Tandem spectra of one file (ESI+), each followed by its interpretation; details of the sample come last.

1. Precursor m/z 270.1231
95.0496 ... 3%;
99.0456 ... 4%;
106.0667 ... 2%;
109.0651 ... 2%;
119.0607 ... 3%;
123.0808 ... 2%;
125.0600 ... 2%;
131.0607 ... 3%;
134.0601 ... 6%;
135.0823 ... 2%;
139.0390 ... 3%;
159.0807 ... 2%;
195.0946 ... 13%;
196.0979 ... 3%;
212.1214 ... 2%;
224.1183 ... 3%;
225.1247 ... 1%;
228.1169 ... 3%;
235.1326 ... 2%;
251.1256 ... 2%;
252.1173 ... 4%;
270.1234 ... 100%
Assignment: Ion formula probably C15H16N3O2+. A better scan would help confirm this. Retention 1.7 min.

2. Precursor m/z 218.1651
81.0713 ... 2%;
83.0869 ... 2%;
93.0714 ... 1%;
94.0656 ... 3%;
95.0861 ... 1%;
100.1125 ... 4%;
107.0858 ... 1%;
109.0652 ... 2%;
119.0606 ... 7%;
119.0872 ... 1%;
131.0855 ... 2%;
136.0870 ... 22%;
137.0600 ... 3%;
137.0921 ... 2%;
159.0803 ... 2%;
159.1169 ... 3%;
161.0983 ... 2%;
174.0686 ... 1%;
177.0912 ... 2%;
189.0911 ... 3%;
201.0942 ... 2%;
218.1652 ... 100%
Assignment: Tentatively 2-cyclohexyl-1-phenylguanidine, NC(=NC1CCCCC1)Nc1ccccc1 or a related isomer (C13H19N3, [M+H]+). Confidence 0.51. Retention 2.8 min.
Assigned peaks: 94.0656: C6H8N+ | 95.0861: C7H11+ | 100.1125: C6H14N+ | 107.0858: C8H11+ | 119.0606: C7H7N2+ loss of C6H13N | 131.0855: C10H11+ loss of C3H9N3 | 136.0870: C7H10N3+ loss of C6H10 | 159.1169: C12H15+ loss of CH5N3 | 218.1652: precursor
Possible structures for C13H19N3 [M+H]+ (probability): 2-cyclohexyl-1-phenylguanidine, NC(=NC1CCCCC1)Nc1ccccc1: 35% | other: 65%

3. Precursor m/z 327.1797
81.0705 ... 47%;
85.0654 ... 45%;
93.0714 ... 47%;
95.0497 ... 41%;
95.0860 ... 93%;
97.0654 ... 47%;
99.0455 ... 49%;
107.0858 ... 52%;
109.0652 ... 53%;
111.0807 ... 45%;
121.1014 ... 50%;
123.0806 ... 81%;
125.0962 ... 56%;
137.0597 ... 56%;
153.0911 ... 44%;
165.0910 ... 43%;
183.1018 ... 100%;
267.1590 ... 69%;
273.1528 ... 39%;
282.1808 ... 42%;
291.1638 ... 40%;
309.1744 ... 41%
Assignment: Precursor loses C2H4O2 to 267.1590. Tentative formulas, best first: C17H27O6+ (score 0.68, explains 82%). Under C17H27O6+: assigned ions: 267.1590 C15H23O4+, 183.1018 C10H15O3+, 165.0910 C10H13O2+, 153.0911 C9H13O2+, 137.0597 C8H9O2+, 111.0807 C7H11O+, 109.0652 C7H9O+, 107.0858 C8H11+, 97.0654 C6H9O+, 95.0860 C7H11+, 95.0497 C6H7O+, 85.0654 C5H9O+, 81.0705 C6H9+. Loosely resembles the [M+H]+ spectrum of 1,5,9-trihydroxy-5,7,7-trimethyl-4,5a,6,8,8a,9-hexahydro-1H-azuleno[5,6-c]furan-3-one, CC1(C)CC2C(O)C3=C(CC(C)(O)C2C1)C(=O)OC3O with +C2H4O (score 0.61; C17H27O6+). Retention 3.4 min.

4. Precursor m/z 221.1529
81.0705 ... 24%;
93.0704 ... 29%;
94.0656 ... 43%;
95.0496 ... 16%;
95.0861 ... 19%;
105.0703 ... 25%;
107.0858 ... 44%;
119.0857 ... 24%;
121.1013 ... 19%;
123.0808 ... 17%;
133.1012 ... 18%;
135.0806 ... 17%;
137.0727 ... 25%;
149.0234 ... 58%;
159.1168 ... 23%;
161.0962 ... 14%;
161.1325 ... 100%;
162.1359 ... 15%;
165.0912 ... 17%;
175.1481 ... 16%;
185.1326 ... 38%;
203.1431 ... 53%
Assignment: Precursor loses H2O to 203.1431, 2 H2O to 185.1326, C4H8 to 165.0912, C2H4O2 to 161.1325. Low-mass fragments fit 161.1325 C12H17+, 159.1168 C12H15+, 133.1012 C10H13+, 119.0857 C9H11+, 107.0858 C8H11+, 105.0703 C8H9+, 95.0861 C7H11+, 95.0496 C6H7O+, 93.0704 C7H9+, 81.0705 C6H9+. Retention 4.5 min.

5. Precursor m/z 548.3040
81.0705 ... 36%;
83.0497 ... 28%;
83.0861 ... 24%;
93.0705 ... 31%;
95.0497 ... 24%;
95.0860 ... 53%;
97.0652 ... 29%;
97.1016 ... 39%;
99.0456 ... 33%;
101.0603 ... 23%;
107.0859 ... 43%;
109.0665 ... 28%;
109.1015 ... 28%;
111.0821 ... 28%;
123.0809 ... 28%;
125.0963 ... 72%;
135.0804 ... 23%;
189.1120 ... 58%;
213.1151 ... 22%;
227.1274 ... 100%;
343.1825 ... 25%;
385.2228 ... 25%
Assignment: Low-mass fragments fit 109.1015 C8H13+, 107.0859 C8H11+, 101.0603 C5H9O2+, 97.1016 C7H13+, 97.0652 C6H9O+, 95.0860 C7H11+, 95.0497 C6H7O+, 93.0705 C7H9+, 83.0861 C6H11+, 83.0497 C5H7O+, 81.0705 C6H9+. Retention 4.6 min.

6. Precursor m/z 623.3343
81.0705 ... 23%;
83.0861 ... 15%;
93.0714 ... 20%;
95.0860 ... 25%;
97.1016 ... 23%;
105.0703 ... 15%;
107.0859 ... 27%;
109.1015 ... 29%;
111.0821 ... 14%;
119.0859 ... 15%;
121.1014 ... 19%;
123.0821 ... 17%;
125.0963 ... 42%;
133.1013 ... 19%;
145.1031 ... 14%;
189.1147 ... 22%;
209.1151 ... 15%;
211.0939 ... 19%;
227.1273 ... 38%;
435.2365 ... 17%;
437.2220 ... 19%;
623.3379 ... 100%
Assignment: Low-mass fragments fit 133.1013 C10H13+, 119.0859 C9H11+, 109.1015 C8H13+, 107.0859 C8H11+, 105.0703 C8H9+, 97.1016 C7H13+, 95.0860 C7H11+, 83.0861 C6H11+, 81.0705 C6H9+. Retention 5.1 min.

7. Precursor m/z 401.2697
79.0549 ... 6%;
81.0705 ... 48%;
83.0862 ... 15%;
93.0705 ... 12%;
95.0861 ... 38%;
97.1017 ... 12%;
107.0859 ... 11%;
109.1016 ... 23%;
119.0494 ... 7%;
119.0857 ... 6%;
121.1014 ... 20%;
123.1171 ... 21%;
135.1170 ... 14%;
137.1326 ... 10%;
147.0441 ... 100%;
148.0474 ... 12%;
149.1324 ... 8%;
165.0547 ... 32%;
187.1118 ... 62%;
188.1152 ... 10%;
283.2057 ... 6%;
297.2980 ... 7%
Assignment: Tentative formulas, best first: C25H37O4+ (score 0.51, explains 90%). Under C25H37O4+: main product ions: 283.2057 C20H27O+, 187.1118 C13H15O+, 165.0547 C9H9O3+, 149.1324 C11H17+, 147.0441 C9H7O2+, 137.1326 C10H17+, 135.1170 C10H15+, 123.1171 C9H15+, 119.0857 C9H11+, 119.0494 C8H7O+, 109.1016 C8H13+, 107.0859 C8H11+, 97.1017 C7H13+, 95.0861 C7H11+, 93.0705 C7H9+, 83.0862 C6H11+, 81.0705 C6H9+, 79.0549 C6H7+. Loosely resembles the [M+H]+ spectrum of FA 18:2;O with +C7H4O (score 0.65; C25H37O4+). Retention 5.2 min.

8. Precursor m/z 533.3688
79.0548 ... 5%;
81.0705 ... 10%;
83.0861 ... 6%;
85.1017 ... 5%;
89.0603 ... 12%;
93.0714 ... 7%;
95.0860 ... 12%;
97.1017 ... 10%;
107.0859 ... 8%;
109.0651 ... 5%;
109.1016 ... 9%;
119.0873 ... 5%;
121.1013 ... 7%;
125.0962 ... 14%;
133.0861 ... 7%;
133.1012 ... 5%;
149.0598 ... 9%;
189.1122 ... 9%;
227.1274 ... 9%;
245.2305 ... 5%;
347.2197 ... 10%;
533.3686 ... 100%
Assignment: Ion formula probably C28H53O9+. Another ion of the same compound would help confirm this. Confidence 0.65. Retention 5.3 min.
Assigned peaks: 79.0548: C6H7+ | 81.0705: C6H9+ | 83.0861: C6H11+ | 85.1017: C6H13+ | 89.0603: C4H9O2+ | 95.0860: C7H11+ | 97.1017: C7H13+ | 107.0859: C8H11+ | 109.0651: C7H9O+ | 109.1016: C8H13+ | 133.0861: C6H13O3+ | 133.1012: C10H13+ | 149.0598: C9H9O2+ | 189.1122: C9H17O4+ | 227.1274: C12H19O4+ | 533.3686: precursor

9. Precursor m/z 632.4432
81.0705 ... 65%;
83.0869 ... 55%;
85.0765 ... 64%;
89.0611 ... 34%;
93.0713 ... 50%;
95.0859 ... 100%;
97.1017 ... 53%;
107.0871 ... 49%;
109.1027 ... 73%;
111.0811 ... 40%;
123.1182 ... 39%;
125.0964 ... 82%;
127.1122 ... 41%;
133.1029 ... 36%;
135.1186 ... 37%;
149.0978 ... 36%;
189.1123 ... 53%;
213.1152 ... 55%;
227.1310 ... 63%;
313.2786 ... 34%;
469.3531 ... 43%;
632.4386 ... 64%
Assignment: Low-mass fragments fit 127.1122 C8H15O+, 111.0811 C7H11O+, 97.1017 C7H13+, 95.0859 C7H11+, 85.0765 C4H9N2+, 81.0705 C6H9+. Retention 5.8 min.

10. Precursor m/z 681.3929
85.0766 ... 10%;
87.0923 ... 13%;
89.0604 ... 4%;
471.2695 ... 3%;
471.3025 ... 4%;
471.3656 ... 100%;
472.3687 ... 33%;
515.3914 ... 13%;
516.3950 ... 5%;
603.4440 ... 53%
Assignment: Low-mass fragments fit 87.0923 C4H11N2+, 85.0766 C4H9N2+. Retention 6.3 min.

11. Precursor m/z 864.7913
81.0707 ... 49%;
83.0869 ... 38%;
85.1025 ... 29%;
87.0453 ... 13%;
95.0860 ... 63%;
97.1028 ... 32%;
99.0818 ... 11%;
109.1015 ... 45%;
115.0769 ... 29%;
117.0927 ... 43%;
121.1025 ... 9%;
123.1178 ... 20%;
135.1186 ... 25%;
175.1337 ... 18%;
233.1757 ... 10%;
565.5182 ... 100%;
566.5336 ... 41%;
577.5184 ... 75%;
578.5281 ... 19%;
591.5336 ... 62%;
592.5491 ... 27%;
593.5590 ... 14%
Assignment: Ion formula probably C54H104NO6+. Retention 6.7 min.

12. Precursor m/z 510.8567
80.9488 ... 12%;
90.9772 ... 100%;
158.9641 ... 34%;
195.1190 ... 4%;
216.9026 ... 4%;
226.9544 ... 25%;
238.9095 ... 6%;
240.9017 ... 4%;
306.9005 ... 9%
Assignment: Likely inorganic or metal-containing ion. Confidence 0.80. Retention 7.8 min.

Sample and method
Listed for the study as a whole: Homo sapiens, environmental samples
Mass spectrometer: Orbitrap (Q-Exactive)
Study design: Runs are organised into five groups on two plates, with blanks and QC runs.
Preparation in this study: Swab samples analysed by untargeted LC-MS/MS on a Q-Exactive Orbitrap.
Material: swab
